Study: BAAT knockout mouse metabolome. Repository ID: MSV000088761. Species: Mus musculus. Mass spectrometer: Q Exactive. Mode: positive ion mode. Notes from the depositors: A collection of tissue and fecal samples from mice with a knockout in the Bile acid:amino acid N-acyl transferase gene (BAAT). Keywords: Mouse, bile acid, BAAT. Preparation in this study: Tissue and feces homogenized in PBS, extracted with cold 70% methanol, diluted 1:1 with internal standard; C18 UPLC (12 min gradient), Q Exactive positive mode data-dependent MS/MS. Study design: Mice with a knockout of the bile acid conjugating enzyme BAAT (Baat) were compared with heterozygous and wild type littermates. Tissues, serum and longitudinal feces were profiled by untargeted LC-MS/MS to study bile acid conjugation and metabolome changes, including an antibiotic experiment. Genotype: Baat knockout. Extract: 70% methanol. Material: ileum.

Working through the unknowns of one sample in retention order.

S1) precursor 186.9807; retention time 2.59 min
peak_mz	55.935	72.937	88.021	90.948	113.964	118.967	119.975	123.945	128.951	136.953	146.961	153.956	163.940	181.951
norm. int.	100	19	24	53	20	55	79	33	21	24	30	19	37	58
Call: Likely inorganic or metal-containing ion. (p = 0.80)

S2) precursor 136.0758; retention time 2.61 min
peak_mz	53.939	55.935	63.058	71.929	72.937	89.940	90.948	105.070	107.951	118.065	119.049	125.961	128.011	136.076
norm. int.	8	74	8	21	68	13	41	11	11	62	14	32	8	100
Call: Ion formula C8H10NO+; adduct and structure open.

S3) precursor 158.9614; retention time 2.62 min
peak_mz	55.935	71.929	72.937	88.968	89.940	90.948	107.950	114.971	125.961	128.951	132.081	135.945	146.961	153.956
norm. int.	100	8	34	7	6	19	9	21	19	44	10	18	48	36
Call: Likely inorganic or metal-containing ion. (p = 0.80)

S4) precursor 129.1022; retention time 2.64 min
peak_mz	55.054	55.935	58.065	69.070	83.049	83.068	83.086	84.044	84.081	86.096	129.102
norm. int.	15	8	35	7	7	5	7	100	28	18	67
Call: C6H13N2O+; most likely C6H12N2O as [M+H]+. No structure assigned. (p = 0.70).
Peaks:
  55.054 = C4H7+ (C2H6N2O lost)
  58.065 = C3H8N+ (C3H5NO lost)
  69.070 = C5H9+ (CH4N2O lost)
  83.049 = C5H7O+ (CH6N2 lost)
  84.044 = C4H6NO+ (C2H7N lost)
  84.081 = C5H10N+ (CH3NO lost)
  86.096 = C5H12N+ (HNCO lost)
  129.102 = precursor

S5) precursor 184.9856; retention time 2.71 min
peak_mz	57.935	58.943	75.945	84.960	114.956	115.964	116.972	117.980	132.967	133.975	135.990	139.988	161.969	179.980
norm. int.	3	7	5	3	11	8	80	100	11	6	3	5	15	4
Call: Likely inorganic or metal-containing ion. (p = 0.80)

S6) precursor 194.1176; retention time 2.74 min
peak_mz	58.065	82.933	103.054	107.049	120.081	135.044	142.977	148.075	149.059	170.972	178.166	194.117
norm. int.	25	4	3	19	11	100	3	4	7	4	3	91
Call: Tentatively (4-carboxyphenyl)methyl-trimethylazanium, C[N+](C)(C)Cc1ccc(C(=O)O)cc1 (C11H16NO2, [M]+). (p = 0.56).
Peaks:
  58.065 = C3H8N+
  107.049 = C7H7O+ (C4H9NO lost)
  120.081 = C8H10N+ (C3H6O2 lost)
  135.044 = C8H7O2+ (C3H9N lost)
  148.075 = C9H10NO+ (C2H6O lost)
  149.059 = C9H9O2+ (C2H7N lost)
  194.117 = precursor
Chance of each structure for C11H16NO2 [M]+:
  (4-carboxyphenyl)methyl-trimethylazanium, C[N+](C)(C)Cc1ccc(C(=O)O)cc1 (56%)
  (3-carboxyphenyl)methyl-trimethylazanium, C[N+](C)(C)Cc1cccc(C(=O)O)c1 (6%)
  none of these (38%)

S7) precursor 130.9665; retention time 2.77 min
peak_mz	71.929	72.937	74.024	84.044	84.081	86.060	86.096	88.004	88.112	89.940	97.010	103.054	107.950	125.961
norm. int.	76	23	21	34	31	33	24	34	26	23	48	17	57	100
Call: Likely iron adduct ion: FeC2H5NO2+. (p = 0.97)

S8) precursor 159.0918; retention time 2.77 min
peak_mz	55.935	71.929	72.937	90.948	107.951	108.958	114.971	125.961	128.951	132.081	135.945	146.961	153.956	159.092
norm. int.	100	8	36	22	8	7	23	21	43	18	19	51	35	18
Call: Likely inorganic or metal-containing ion. (p = 0.80)

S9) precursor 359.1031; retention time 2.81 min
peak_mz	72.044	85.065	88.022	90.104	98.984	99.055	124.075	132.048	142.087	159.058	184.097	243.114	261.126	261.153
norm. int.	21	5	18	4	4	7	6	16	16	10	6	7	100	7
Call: Likely Phosphopantetheine, CC(C)(COP(=O)(O)O)C(O)C(=O)NCCC(=O)NCCS (C11H23N2O7PS, [M+H]+). Likely class: Organic phosphoric acids and derivatives. (p = 0.80).
Peaks:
  72.044 = C3H6NO+
  85.065 = C5H9O+
  88.022 = C3H6NS+
  98.984 = H4O4P+
  99.055 = C4H7N2O+
  124.075 = C7H10NO+
  132.048 = C5H10NOS+
  142.087 = C7H12NO2+
  159.058 = C6H11N2OS+
  184.097 = C9H14NO3+
  261.126 = C11H21N2O3S+ (H3PO4 lost)
Chance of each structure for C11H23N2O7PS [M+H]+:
  Phosphopantetheine, CC(C)(COP(=O)(O)O)C(O)C(=O)NCCC(=O)NCCS (80%)
  none of these (20%)

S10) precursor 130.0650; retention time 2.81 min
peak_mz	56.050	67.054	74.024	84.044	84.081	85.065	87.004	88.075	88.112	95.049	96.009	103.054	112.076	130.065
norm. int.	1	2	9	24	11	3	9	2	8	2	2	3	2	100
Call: Tentative composition C9H8N+. The call may need more than this one scan.

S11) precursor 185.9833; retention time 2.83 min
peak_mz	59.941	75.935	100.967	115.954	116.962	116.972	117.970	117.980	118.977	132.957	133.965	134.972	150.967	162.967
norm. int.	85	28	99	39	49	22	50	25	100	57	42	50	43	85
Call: Likely inorganic or metal-containing ion. (p = 0.80)

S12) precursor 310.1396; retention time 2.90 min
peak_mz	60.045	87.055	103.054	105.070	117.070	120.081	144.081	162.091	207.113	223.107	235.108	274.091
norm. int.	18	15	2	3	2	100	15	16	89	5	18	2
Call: Likely Ser-Phe-Gly, NC(CO)C(=O)NC(Cc1ccccc1)C(=O)NCC(=O)O or a close isomer (C14H19N3O5, [M+H]+). (p = 0.76).
Peaks:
  60.045 = C2H6NO+
  87.055 = C3H7N2O+
  120.081 = C8H10N+
  144.081 = C10H10N+
  162.091 = C10H12NO+
  207.113 = C11H15N2O2+
  223.107 = C11H15N2O3+ (C3H5NO2 lost)
  235.108 = C12H15N2O3+ (C2H5NO2 lost)
Chance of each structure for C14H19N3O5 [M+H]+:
  Ser-Phe-Gly, NC(CO)C(=O)NC(Cc1ccccc1)C(=O)NCC(=O)O (76%)
  none of these (24%)

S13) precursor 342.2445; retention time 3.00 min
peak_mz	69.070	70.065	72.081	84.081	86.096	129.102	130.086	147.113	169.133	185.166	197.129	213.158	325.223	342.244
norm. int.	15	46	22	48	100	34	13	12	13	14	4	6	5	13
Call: Small ions: 130.086 C6H12NO2+, 129.102 C6H13N2O+, 86.096 C5H12N+, 84.081 C5H10N+, 72.081 C4H10N+, 70.065 C4H8N+, 69.070 C5H9+. Commonly read as 86.096 (leucine or isoleucine immonium), 84.081 (lysine or pipecolate immonium), 70.065 (proline immonium), though other structures fit.

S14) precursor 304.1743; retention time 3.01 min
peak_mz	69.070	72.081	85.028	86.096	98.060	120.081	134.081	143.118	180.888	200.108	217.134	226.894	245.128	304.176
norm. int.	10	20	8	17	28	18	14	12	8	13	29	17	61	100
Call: Ion formula C14H26NO6+; adduct and structure open. A better scan would help confirm this. (p = 0.96).
Peaks:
  69.070 = C5H9+
  72.081 = C4H10N+
  85.028 = C4H5O2+
  86.096 = C5H12N+
  98.060 = C5H8NO+
  120.081 = C8H10N+
  134.081 = C5H12NO3+
  200.108 = C13H14NO+
  304.176 = precursor

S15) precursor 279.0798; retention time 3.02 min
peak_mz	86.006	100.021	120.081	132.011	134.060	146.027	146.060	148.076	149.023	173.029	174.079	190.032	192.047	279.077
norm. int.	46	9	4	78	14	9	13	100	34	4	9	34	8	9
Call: Likely O=C(O)C1CSC(Cc2c[nH]c3ccc(O)cc23)N1 (C13H14N2O3S, [M+H]+). (p = 0.71).
Peaks:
  86.006 = C3H4NS+
  100.021 = C4H6NS+
  120.081 = C8H10N+
  132.011 = C4H6NO2S+
  134.060 = C8H8NO+
  146.027 = C5H8NO2S+
  146.060 = C9H8NO+
  148.076 = C9H10NO+
  149.023 = C8H5O3+
  190.032 = C10H8NOS+ (C3H7NO2 lost)
  192.047 = C10H10NOS+ (C3H5NO2 lost)
  279.077 = precursor
Chance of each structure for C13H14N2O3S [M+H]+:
  O=C(O)C1CSC(Cc2c[nH]c3ccc(O)cc23)N1 (71%)
  none of these (29%)
